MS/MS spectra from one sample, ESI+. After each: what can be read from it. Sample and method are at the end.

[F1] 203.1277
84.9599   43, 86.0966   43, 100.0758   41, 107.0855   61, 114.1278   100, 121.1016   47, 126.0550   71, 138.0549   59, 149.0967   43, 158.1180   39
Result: Neutral losses: 3 H2O to 149.0967. Low-mass fragments fit 158.1180 C8H16NO2+, 86.0966 C5H12N+. Often a marker: 86.0966 (leucine or isoleucine immonium); isomers are possible. It comes off at 3.4 min.

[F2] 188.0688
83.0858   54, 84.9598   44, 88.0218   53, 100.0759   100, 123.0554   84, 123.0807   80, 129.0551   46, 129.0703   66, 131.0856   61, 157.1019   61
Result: Tentative composition C9H11NNaO2+. It comes off at 3.4 min.

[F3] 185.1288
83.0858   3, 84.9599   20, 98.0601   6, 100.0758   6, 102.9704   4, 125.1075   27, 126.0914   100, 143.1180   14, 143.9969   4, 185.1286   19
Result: Tentatively N-[3-(2-oxopyrrolidin-1-yl)propyl]acetamide, CC(=O)NCCCN1CCCC1=O (C9H16N2O2, [M+H]+). It comes off at 3.4 min.
Candidates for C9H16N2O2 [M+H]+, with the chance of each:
50% N-[3-(2-oxopyrrolidin-1-yl)propyl]acetamide, CC(=O)NCCCN1CCCC1=O
50% other
Assigned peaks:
98.0601 C5H8NO+
100.0758 C5H10NO+
125.1075 C7H13N2+
126.0914 C7H12NO+
143.1180 C7H15N2O+
185.1286 C9H17N2O2+ precursor

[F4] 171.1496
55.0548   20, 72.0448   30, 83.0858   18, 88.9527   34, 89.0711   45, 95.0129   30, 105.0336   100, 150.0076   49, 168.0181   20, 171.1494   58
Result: Tentative composition C9H19N2O+. This scan alone may not settle the call. Much of the strong signal is not assigned to this ion. It comes off at 3.4 min.

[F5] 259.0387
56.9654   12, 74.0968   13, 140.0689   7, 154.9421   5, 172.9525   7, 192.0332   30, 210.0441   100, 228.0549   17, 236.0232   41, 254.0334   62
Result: Reads as metal adduct ion. It comes off at 3.4 min.

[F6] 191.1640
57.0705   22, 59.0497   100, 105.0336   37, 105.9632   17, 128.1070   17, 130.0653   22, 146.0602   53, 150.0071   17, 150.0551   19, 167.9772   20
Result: C10H23O3+; most likely C10H22O3 as [M+H]+. No structure assigned. Much of the strong signal is not assigned to this ion. It comes off at 3.4 min.

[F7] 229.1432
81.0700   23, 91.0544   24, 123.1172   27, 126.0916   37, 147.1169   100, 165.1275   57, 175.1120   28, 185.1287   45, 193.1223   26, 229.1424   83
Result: A weak lead: FA 12:2;O2, C12H20O4, [M+H]+. It comes off at 3.5 min.
Assigned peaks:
81.0700 C6H9+
91.0544 C7H7+
123.1172 C9H15+
147.1169 C11H15+
165.1275 C11H17O+
175.1120 C12H15O+
193.1223 C12H17O2+
229.1424 C12H21O4+ precursor

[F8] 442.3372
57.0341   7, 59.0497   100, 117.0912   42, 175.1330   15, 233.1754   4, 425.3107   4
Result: Likely PPG (7), CC(O)COC(C)COC(C)COC(C)COC(C)COC(C)COC(C)CO (C21H44O8, [M+NH4]+). Likely class: Organooxygen compounds. It comes off at 3.5 min.
Candidates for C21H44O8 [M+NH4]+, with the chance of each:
86% PPG (7), CC(O)COC(C)COC(C)COC(C)COC(C)COC(C)COC(C)CO
3% CC(O)COCC(C)OCC(C)OCC(C)OCC(C)OCC(C)OCC(C)O
11% other
Assigned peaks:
57.0341 C3H5O+
59.0497 C3H7O+
117.0912 C6H13O2+
175.1330 C9H19O3+
233.1754 C12H25O4+
425.3107 C21H45O8+

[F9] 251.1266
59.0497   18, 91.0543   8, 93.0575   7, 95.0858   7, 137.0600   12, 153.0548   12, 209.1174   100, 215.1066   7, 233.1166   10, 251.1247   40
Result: Reads as magnesium adduct ion (MgC14H17N3+). It comes off at 3.5 min.

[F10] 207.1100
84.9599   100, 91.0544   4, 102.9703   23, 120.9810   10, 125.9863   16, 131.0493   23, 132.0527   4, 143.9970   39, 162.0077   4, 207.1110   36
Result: Tentative composition C9H16N2NaO2+. Another ion of the same compound would help confirm this. Much of the strong signal is not assigned to this ion. It comes off at 3.5 min.

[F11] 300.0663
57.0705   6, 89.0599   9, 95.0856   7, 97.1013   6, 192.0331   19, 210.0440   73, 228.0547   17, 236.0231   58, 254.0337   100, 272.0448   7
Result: Low-mass fragments fit 97.1013 C7H13+, 95.0856 C7H11+, 89.0599 C4H9O2+, 57.0705 C4H9+. It comes off at 3.5 min.

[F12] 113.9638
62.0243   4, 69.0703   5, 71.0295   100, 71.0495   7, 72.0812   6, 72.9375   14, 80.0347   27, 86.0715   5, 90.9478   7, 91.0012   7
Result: Not annotated. It comes off at 3.5 min.

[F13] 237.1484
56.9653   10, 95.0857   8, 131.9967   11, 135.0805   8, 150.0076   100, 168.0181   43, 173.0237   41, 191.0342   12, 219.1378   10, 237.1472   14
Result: Ion formula C14H21O3+; adduct and structure open. This scan alone may not settle the call. Much of the strong signal is not assigned to this ion. It comes off at 3.6 min.

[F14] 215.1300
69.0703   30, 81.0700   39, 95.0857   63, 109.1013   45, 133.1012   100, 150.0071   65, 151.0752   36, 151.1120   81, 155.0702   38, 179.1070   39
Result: Low-mass fragments fit 151.1120 C10H15O+, 109.1013 C8H13+, 95.0857 C7H11+, 81.0700 C6H9+, 69.0703 C5H9+. It comes off at 3.6 min.

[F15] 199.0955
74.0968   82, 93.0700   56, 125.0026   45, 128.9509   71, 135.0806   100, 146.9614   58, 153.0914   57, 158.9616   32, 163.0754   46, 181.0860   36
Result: Neutral losses: H2O to 181.0860, 2 H2O to 163.0754, CH2O2 + H2O to 135.0806. Low-mass fragments fit 135.0806 C9H11O+, 93.0700 C7H9+. It comes off at 3.6 min.

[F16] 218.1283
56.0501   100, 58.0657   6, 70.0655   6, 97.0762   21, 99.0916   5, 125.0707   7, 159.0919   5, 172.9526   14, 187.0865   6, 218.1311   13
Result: Likely Noramidopyrine, CNc1c(C)n(C)n(-c2ccccc2)c1=O (C12H15N3O, [M+H]+). Likely class: Azoles. It comes off at 3.6 min.
Candidates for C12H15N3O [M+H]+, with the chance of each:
89% Noramidopyrine, CNc1c(C)n(C)n(-c2ccccc2)c1=O
11% other
Assigned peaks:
56.0501 C3H6N+
58.0657 C3H8N+
70.0655 C4H8N+
97.0762 C5H9N2+
99.0916 C5H11N2+
125.0707 C6H9N2O+
159.0919 C10H11N2+
187.0865 C11H11N2O+
218.1311 C12H16N3O+ precursor

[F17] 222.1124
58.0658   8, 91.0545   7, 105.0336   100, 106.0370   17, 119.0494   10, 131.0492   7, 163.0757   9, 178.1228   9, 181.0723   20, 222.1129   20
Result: Ion formula C12H16NO3+; adduct and structure open. This scan alone may not settle the call. It comes off at 3.7 min.
Candidates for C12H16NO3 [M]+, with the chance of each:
8% C[N+](C)(C)CC(=O)c1ccc(C(=O)O)cc1 (in silico)
8% C[N+](C)(C)C(C(=O)O)C(=O)c1ccccc1 (in silico)
84% other
Assigned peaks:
58.0658 C3H8N+
91.0545 C7H7+
105.0336 C7H5O+
119.0494 C8H7O+
131.0492 C9H7O+
163.0757 C10H11O2+
178.1228 C11H16NO+
222.1129 C12H16NO3+ precursor

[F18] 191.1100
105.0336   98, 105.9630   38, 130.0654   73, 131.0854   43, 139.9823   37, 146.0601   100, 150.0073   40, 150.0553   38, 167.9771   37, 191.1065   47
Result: Unknown. It comes off at 3.7 min.

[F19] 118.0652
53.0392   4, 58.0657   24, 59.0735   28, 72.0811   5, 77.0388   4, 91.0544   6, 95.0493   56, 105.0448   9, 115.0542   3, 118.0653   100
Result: Ion formula C8H8N+; adduct and structure open. It comes off at 3.7 min.

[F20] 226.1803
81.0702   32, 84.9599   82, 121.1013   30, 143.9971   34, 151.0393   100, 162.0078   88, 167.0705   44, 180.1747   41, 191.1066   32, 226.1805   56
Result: Tentative composition C13H24NO2+. This scan alone may not settle the call. It comes off at 3.7 min.

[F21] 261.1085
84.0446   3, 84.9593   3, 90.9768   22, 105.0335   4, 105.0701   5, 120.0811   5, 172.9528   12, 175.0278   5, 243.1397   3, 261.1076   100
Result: Low-mass fragments fit 105.0701 C8H9+, 84.0446 C4H6NO+. It comes off at 3.8 min.

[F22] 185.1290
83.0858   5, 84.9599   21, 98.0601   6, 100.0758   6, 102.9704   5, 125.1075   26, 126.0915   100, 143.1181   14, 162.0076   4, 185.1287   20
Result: C9H17N2O2+; most likely C9H16N2O2 as [M+H]+. No structure assigned. It comes off at 3.8 min.
Candidates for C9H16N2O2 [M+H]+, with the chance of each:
51% N-[3-(2-oxopyrrolidin-1-yl)propyl]acetamide, CC(=O)NCCCN1CCCC1=O
49% other
Assigned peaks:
83.0858 C6H11+
98.0601 C5H8NO+
100.0758 C5H10NO+
125.1075 C7H13N2+
126.0915 C7H12NO+
143.1181 C7H15N2O+
185.1287 C9H17N2O2+ precursor

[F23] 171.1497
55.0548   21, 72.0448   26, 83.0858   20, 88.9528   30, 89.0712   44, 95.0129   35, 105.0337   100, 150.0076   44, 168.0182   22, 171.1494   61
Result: Tentative composition C9H19N2O+. This scan alone may not settle the call. Much of the strong signal is not assigned to this ion. It comes off at 3.8 min.

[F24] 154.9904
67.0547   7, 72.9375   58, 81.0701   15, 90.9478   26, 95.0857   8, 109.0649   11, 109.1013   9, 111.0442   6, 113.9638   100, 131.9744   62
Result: Reads as inorganic or metal-containing ion. It comes off at 3.8 min.

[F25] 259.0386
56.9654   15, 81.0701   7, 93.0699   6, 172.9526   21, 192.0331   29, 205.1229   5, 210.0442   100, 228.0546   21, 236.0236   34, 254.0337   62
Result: Reads as metal adduct ion. It comes off at 3.8 min.

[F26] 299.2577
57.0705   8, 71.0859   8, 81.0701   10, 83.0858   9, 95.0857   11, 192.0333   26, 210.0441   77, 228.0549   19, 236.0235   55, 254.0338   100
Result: C18H35O3+; most likely C18H34O3 as [M+H]+. No structure assigned. Much of the strong signal is not assigned to this ion. It comes off at 3.8 min.

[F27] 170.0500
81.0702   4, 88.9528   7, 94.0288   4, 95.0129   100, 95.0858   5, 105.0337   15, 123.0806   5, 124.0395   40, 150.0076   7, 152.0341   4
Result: Low-mass fragments fit 123.0806 C8H11O+. It comes off at 3.8 min.

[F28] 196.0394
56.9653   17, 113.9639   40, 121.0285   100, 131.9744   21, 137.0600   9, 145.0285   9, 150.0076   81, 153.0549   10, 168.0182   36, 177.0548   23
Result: Reads as calcium adduct ion (CaC6H10N3O2+). It comes off at 3.8 min.

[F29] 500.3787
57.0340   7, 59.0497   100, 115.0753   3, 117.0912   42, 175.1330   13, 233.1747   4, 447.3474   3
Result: Likely PPG (8), CC(O)COC(C)COC(C)COC(C)COC(C)COC(C)COC(C)COC(C)CO (C24H50O9, [M+NH4]+). Likely class: Organooxygen compounds. It comes off at 3.8 min.
Candidates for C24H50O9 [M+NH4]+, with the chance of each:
72% PPG (8), CC(O)COC(C)COC(C)COC(C)COC(C)COC(C)COC(C)COC(C)CO
6% CC(O)COC(C)COC(C)COC(C)COCC(C)OCC(C)OCC(C)OCC(C)O
22% other
Assigned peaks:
57.0340 C3H5O+
59.0497 C3H7O+
117.0912 C6H13O2+
175.1330 C9H19O3+
233.1747 C12H25O4+

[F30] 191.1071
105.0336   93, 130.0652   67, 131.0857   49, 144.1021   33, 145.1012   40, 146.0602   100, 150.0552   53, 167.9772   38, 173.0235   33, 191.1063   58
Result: Ion formula C12H15O2+; adduct and structure open. This scan alone may not settle the call. Much of the strong signal is not assigned to this ion. It comes off at 3.9 min.

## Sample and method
Mass spectrometer: Q Exactive
Run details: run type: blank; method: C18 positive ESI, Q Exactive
Dataset: Amerindians UrbanizationGradient
Tags: feces, urine, skin, urban
Accession: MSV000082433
